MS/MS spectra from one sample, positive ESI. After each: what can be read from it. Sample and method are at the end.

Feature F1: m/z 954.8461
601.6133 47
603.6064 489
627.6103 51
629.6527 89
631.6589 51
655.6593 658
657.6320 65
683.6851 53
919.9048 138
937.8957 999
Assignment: Best ion formula, uncertain: C61H112NO6+. Likely class: Glycerolipids. Elutes at 1704 s.
Peak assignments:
  m/z 603.6064 C41H79O2+
  m/z 627.6103 C43H79O2+
  m/z 655.6593 C42H87O4+

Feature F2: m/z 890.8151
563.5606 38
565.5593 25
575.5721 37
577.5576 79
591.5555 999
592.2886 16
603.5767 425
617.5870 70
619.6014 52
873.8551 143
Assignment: Best ion formula, uncertain: C56H108NO6+. A better scan would help confirm this. Elutes at 1705 s.

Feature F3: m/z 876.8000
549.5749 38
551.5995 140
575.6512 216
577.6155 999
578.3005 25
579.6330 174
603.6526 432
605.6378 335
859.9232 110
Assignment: Ion formula C55H106NO6+; adduct and structure open. Likely class: Glycerolipids. A better scan would help confirm this. Elutes at 1706 s.
Peak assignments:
  m/z 575.6512 C41H83+

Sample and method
Organism: Homo sapiens
Acquired on: LTQ Orbitrap Velos
Preparation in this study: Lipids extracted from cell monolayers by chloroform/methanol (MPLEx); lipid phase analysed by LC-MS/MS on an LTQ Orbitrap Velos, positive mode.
Material: hepatocarcinoma cell line cells
Treatment: mock infection (no virus)
Extract: chloroform/methanol lipid phase (MPLEx)
Time: 0 h
Method: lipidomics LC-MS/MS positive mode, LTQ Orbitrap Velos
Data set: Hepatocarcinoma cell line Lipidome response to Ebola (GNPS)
Keywords: omics, lipidomics, Ebola
MassIVE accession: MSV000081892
